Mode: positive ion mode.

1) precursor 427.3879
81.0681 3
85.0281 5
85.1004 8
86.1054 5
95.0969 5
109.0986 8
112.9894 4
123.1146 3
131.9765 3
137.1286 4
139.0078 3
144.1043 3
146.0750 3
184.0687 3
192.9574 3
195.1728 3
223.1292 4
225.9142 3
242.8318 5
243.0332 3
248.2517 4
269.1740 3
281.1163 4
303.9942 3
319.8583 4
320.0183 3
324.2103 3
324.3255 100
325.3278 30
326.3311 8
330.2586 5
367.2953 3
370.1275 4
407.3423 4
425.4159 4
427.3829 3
Likely formula C25H50N2O3 ([M+H]+, ion C25H51N2O3+). Class: Carboxylic acids and derivatives. Elutes at 7.4 min.
Assigned peaks: 324.3255: C21H42NO+ | 85.1004: C6H13+ | 85.0281: C4H5O2+
Structure candidates for C25H50N2O3 [M+H]+, most likely first: carboxymethyl-dimethyl-[3-(octadecanoylamino)propyl]azanium, CCCCCCCCCCCCCCCCCC(=O)NCCC[N+](C)(C)CC(=O)[O-] (0.38) | CC(C)CCCCCCCCCCCCCCC(=O)NCCC[N+](C)(C)CC(=O)[O-] (0.05) | other (0.57)

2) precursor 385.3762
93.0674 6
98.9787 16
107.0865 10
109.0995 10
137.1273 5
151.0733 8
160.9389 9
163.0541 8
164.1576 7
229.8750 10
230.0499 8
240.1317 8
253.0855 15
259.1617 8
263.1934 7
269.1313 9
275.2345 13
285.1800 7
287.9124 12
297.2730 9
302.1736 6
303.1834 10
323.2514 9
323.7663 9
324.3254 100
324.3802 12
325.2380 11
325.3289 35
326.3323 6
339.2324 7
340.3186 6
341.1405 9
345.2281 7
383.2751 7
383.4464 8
Tentative composition C23H49N2O2+. This scan alone may not settle the call. Elutes at 7.7 min.

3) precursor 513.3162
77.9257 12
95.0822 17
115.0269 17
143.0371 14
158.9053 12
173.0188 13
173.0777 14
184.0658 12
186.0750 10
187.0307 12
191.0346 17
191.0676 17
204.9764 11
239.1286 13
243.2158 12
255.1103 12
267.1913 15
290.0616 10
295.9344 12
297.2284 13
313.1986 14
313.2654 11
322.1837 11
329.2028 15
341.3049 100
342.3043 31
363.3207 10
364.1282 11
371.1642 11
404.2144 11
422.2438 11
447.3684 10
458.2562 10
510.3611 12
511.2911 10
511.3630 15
Ion formula C24H50O9P+; adduct and structure open. This scan alone may not settle the call. Elutes at 7.8 min.

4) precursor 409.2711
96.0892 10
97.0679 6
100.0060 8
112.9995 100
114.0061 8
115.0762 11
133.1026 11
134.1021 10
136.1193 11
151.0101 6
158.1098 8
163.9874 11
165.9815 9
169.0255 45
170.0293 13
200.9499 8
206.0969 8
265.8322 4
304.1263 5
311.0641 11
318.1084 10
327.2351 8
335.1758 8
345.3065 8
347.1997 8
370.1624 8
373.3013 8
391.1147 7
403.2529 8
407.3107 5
Candidate ion formulas, none certain: C20H42O6P+ (score 0.16, explains 44%). Fragments with one fitting formula: 115.0762 C6H11O2+. Elutes at 8.1 min.

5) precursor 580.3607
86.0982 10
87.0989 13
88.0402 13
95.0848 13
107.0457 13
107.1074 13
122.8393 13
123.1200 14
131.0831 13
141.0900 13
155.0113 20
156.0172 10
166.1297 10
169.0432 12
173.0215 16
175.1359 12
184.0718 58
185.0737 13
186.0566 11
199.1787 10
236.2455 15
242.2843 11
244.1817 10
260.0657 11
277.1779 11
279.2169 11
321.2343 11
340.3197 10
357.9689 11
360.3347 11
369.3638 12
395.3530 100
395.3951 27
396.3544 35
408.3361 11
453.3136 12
A weak lead: LPS 22:1, C28H54NO9P, [M+H]+. Elutes at 8.2 min.

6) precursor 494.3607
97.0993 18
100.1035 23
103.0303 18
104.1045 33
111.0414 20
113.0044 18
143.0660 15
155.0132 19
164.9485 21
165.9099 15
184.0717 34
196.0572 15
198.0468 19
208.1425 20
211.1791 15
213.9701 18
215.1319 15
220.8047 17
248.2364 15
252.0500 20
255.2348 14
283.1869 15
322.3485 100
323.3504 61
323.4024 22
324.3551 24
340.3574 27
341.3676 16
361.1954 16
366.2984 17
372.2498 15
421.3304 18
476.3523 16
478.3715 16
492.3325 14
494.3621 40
Tentative composition C25H53NO6P+. Elutes at 8.4 min.

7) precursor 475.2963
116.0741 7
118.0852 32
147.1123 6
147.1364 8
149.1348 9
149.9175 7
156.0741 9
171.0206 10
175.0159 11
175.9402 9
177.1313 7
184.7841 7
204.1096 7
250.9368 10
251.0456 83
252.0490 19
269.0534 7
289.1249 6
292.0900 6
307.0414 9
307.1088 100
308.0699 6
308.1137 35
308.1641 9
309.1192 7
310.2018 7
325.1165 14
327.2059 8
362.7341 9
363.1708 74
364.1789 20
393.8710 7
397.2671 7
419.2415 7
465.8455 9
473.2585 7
Likely formula C28H43O4P ([M+H]+, ion C28H44O4P+). Class: Organic phosphoric acids and derivatives. Elutes at 8.7 min.
Assigned peaks: 364.1789: C20H29O4P+• | 363.1708: C20H28O4P+ | 307.1088: C16H20O4P+ | 251.0456: C12H12O4P+ | 175.0159: C6H8O4P+ | 171.0206: C7H8O3P+
Structure candidates for C28H43O4P [M+H]+, most likely first: CC(C)(C)CC(C)(C)c1ccc(OP(=O)(O)Oc2ccc(C(C)(C)CC(C)(C)C)cc2)cc1 (0.33) | bis(2,4-ditert-butylphenyl) hydrogen phosphate, CC(C)(C)c1ccc(OP(=O)(O)Oc2ccc(C(C)(C)C)cc2C(C)(C)C)c(C(C)(C)C)c1 (0.11) | bis(4-tert-butylphenyl) 2-ethylhexyl phosphate, CCCCC(CC)COP(=O)(Oc1ccc(C(C)(C)C)cc1)Oc1ccc(C(C)(C)C)cc1 (0.04) | bis(4-octylphenyl) hydrogen phosphate, CCCCCCCCc1ccc(OP(=O)(O)Oc2ccc(CCCCCCCC)cc2)cc1 (0.04) | 2-hexyldecyl diphenyl phosphate, CCCCCCCCC(CCCCCC)COP(=O)(Oc1ccccc1)Oc1ccccc1 (0.04) | other (0.44)

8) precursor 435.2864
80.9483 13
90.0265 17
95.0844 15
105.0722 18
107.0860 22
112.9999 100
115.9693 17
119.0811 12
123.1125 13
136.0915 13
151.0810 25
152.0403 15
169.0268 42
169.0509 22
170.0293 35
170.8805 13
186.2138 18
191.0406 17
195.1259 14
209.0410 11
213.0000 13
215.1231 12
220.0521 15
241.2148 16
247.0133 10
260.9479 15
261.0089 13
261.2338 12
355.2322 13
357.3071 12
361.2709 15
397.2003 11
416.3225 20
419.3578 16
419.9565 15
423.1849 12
Tentative composition C22H44O6P+. Some main peaks are unassigned, so the spectrum may be mixed. Elutes at 8.8 min.

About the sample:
Species: Mus musculus
MS platform: maXis
Preparation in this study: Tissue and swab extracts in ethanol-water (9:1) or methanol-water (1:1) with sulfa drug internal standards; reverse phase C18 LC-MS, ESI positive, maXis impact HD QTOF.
Sample metadata: sex: female; extract: methanol-water (1:1); health: healthy; genotype: germ free; method: extraction methanol-water (1:1); C18 positive ESI
Data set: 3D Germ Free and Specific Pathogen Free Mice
